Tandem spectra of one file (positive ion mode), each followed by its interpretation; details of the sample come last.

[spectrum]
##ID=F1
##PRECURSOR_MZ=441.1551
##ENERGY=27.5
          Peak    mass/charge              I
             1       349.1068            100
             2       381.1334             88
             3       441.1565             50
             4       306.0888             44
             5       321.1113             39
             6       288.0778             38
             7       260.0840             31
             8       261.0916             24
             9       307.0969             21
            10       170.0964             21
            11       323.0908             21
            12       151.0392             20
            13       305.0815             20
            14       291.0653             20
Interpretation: Losses from the precursor: C2H4O2 to 381.1334, C6H12O6 to 261.0916. Fragments with one fitting formula: 170.0964 C12H12N+. Ranked ion formulas (unconfirmed): C21H27N2NaO5P+ 0.36.

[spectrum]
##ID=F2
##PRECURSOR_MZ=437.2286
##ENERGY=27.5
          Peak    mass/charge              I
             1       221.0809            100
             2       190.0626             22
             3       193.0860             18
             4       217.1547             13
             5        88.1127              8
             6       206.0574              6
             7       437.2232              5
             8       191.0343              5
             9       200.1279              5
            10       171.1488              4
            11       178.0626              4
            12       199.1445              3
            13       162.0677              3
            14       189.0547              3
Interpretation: Fragments with one fitting formula: 88.1127 C5H14N+. Ranked ion formulas (unconfirmed): C22H33N2O7+ 0.57.

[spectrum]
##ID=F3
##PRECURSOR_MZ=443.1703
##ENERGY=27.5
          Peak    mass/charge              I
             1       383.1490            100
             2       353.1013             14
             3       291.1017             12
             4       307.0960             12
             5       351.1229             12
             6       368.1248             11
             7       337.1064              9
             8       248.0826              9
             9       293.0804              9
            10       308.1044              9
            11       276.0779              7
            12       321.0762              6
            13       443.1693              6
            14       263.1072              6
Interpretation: Losses from the precursor: C2H4O2 to 383.1490. Ion C24H27O8+, likely [M+H]+ of C24H26O8; structure open.

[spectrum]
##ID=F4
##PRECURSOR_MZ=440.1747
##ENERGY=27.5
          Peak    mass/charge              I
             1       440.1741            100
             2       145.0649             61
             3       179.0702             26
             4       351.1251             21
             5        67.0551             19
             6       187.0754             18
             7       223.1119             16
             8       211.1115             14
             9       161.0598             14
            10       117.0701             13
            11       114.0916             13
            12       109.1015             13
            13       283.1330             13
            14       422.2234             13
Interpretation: Fragments with one fitting formula: 117.0701 C9H9+, 114.0916 C6H12NO+, 109.1015 C8H13+.

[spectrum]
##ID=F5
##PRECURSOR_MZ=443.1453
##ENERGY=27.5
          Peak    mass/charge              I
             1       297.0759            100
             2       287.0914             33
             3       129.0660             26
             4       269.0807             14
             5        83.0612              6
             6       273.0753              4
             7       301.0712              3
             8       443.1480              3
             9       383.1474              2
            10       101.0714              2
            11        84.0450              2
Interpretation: Best ion formula, uncertain: C22H23N2O8+.

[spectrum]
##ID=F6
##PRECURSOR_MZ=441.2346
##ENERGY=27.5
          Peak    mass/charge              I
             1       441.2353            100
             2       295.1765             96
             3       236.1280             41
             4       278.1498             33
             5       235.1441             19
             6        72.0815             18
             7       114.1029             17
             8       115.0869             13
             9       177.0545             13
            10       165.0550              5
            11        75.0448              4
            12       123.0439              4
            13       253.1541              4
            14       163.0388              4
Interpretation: Losses from the precursor: C6H10O4 to 295.1765. Fragments with one fitting formula: 115.0869 C5H11N2O+, 114.1029 C5H12N3+. Ranked ion formulas (unconfirmed): C20H33N4O7+ 0.23.

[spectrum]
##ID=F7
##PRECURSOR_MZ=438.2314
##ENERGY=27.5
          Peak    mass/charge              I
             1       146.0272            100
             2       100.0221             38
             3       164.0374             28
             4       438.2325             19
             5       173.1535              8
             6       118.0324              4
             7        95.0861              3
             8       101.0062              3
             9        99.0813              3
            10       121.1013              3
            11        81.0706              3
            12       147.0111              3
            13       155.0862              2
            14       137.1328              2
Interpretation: Assigned ions: 164.0374 C5H10NO3S+, 146.0272 C5H8NO2S+, 100.0221 C4H6NS+. Best ion formula, uncertain: C23H36NO5S+.

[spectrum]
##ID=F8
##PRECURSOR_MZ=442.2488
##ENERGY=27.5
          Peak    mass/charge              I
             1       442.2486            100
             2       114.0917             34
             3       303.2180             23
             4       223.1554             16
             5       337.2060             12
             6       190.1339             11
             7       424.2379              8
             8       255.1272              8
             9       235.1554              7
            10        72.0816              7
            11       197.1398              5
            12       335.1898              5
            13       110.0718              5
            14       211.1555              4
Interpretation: Losses from the precursor: H2O to 424.2379. Fragment formulas: 337.2060 C17H29N4OS+, 303.2180 C17H27N4O+, 223.1554 C11H19N4O+, 114.0917 C6H12NO+. Best ion formula, uncertain: C20H36N5O4S+.

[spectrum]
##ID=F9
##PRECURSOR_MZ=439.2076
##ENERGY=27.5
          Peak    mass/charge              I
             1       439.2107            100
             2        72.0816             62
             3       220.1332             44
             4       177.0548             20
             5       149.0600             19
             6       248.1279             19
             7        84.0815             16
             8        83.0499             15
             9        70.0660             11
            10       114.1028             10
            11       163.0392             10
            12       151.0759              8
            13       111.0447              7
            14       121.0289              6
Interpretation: Fragments with one fitting formula: 151.0759 C9H11O2+, 114.1028 C5H12N3+, 111.0447 C6H7O2+.

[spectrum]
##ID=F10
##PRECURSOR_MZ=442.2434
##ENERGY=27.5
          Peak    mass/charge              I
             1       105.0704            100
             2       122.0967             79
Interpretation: Best ion formula, uncertain: C22H36NO8+.

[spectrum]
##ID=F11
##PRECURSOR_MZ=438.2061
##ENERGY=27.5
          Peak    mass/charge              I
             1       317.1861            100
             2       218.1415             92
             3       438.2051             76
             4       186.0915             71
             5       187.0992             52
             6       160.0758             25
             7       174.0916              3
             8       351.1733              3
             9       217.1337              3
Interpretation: Ranked ion formulas (unconfirmed): C21H32N3O5S+ 0.57. If right, neutral C21H31N3O5S, [M+H]+.

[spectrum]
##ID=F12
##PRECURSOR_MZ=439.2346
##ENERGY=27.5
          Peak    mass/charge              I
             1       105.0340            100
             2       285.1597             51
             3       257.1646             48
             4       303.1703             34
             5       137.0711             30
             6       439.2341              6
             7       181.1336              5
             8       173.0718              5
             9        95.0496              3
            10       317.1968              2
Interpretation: Peaks explained: 303.1703 C17H23N2O3+, 285.1597 C17H21N2O2+, 257.1646 C16H21N2O+, 105.0340 C7H5O+. Best ion formula, uncertain: C24H31N4O4+.
Chance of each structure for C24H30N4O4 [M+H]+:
1-N',10-N'-dibenzoyldecanedihydrazide, O=C(CCCCCCCCC(=O)NNC(=O)c1ccccc1)NNC(=O)c1ccccc1: 0.18
not listed: 0.82

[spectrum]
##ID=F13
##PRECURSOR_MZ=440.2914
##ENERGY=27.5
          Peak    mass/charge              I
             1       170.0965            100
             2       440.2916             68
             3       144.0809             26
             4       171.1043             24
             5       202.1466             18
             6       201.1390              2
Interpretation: Best ion formula, uncertain: C26H38N3O3+.

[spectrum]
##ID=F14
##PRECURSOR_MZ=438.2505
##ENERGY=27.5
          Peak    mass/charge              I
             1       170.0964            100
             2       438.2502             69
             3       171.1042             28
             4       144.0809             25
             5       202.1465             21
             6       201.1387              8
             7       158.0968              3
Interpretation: Fragments with one fitting formula: 170.0964 C12H12N+, 144.0809 C10H10N+.

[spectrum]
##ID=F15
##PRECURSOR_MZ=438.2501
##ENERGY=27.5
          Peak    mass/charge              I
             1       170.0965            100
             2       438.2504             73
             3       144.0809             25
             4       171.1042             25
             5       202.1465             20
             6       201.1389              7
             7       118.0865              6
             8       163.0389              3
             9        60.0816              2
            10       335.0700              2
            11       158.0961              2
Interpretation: Fragments with one fitting formula: 170.0965 C12H12N+, 144.0809 C10H10N+, 118.0865 C5H12NO2+.

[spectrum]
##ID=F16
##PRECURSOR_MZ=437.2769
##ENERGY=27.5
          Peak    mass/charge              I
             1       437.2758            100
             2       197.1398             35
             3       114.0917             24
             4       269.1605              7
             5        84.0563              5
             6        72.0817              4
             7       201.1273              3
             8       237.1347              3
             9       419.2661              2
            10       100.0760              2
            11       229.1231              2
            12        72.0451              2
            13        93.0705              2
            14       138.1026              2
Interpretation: Fragments with one fitting formula: 114.0917 C6H12NO+, 100.0760 C5H10NO+, 93.0705 C7H9+. Ranked ion formulas (unconfirmed): C22H37N4O5+ 0.55. If right, neutral C22H36N4O5, [M+H]+.

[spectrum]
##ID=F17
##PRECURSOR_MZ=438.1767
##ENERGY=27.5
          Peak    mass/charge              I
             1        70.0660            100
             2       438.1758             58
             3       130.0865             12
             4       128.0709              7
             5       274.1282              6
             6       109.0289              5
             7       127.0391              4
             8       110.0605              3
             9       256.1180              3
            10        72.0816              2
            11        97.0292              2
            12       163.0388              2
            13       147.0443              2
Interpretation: Fragments with one fitting formula: 130.0865 C6H12NO2+, 128.0709 C6H10NO2+, 109.0289 C6H5O2+.

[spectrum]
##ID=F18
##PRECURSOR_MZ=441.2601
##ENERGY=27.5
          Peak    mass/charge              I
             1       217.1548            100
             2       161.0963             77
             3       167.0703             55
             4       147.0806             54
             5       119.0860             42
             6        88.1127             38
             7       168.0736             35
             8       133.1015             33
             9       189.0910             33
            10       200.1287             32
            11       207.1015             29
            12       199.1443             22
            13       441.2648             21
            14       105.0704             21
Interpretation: Fragments with one fitting formula: 133.1015 C10H13+, 119.0860 C9H11+, 88.1127 C5H14N+. Ranked ion formulas (unconfirmed): C22H37N2O7+ 0.45.

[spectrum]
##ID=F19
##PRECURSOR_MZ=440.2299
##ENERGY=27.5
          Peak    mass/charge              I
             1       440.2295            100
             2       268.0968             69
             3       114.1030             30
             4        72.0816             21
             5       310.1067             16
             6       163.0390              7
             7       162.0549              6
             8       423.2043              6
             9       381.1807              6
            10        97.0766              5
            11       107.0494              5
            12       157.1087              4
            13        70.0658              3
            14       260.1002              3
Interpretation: Best ion formula, uncertain: C23H30N5O4+.

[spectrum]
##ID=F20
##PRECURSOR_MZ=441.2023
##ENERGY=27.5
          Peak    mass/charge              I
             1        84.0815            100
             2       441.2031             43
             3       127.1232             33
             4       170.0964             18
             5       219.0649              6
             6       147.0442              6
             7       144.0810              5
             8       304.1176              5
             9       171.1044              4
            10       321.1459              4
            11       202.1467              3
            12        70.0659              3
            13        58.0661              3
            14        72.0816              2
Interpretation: Best ion formula, uncertain: C24H29N2O6+.

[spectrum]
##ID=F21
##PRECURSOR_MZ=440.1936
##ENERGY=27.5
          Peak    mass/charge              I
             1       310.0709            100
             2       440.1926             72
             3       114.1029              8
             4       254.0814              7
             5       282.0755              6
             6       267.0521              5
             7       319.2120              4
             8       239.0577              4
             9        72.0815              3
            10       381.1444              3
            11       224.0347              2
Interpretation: Fragments with one fitting formula: 114.1029 C5H12N3+. Ranked ion formulas (unconfirmed): C22H26N5O5+ 0.37.

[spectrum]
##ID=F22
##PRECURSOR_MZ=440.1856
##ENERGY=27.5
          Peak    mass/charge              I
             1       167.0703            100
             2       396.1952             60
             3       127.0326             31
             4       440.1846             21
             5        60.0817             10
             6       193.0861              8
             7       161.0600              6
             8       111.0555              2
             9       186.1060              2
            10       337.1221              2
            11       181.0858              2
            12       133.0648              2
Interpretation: Losses from the precursor: CO2 to 396.1952. Ranked ion formulas (unconfirmed): C20H30N3O6S+ 0.56. If right, neutral C20H29N3O6S, [M+H]+.

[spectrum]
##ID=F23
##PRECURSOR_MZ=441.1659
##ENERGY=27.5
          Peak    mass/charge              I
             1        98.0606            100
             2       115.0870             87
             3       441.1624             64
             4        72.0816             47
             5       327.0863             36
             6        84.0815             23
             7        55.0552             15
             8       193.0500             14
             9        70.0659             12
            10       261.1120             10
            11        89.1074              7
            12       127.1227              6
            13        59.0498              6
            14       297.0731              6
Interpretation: Fragments with one fitting formula: 115.0870 C5H11N2O+, 98.0606 C5H8NO+, 84.0815 C5H10N+. Often a marker: 84.0815 (lysine or pipecolate immonium); isomers are possible.

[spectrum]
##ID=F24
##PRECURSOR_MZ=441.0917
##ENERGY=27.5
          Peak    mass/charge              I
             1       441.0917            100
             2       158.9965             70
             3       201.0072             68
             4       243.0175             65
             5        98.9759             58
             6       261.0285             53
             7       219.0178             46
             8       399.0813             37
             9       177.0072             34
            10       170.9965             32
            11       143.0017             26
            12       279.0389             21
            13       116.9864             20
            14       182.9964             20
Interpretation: Likely metal adduct ion.

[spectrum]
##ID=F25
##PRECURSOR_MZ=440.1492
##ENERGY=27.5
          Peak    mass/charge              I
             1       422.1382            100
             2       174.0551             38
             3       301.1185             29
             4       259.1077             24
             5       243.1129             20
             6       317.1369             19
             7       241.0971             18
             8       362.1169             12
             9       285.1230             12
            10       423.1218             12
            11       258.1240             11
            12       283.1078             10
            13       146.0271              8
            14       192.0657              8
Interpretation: Losses from the precursor: H2O to 422.1382. Fragment formulas: 422.1382 C19H24N3O6S+, 301.1185 C16H17N2O4+, 259.1077 C14H15N2O3+, 243.1129 C14H15N2O2+, 241.0971 C14H13N2O2+, 174.0551 C10H8NO2+. Ion C19H26N3O7S+, likely [M+H]+ of C19H25N3O7S; structure open.

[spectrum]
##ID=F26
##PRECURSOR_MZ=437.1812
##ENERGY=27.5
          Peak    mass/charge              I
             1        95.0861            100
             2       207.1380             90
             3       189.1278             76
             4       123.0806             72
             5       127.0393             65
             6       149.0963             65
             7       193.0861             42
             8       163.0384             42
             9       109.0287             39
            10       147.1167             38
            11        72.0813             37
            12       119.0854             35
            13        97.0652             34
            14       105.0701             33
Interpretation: Fragments with one fitting formula: 127.0393 C6H7O3+, 123.0806 C8H11O+, 95.0861 C7H11+.

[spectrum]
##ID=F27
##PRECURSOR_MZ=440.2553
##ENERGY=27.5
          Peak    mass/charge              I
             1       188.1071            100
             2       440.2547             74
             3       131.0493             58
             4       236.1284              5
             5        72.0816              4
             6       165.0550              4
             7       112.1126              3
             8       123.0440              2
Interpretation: Ion C25H34N3O4+, likely [M+H]+ of C25H33N3O4; structure open.

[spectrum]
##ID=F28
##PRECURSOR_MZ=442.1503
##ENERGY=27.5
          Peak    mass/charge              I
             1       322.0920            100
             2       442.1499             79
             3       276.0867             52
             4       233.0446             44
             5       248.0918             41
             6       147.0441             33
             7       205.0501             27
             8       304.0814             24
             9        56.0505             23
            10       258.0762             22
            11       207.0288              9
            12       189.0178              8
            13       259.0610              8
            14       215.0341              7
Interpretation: Best ion formula, uncertain: C23H24NO8+.

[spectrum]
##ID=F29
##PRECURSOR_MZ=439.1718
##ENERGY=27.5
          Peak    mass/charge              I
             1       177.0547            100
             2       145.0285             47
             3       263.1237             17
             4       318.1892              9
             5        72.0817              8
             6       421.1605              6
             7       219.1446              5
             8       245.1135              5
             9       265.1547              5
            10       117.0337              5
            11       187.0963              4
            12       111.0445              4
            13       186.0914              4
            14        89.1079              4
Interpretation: Ranked ion formulas (unconfirmed): C20H27N2O9+ 0.75. If right, neutral C20H26N2O9, [M+H]+.

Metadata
Species named by the depositors: Selaginella moellendorffii
Instrument: Q Exactive
Data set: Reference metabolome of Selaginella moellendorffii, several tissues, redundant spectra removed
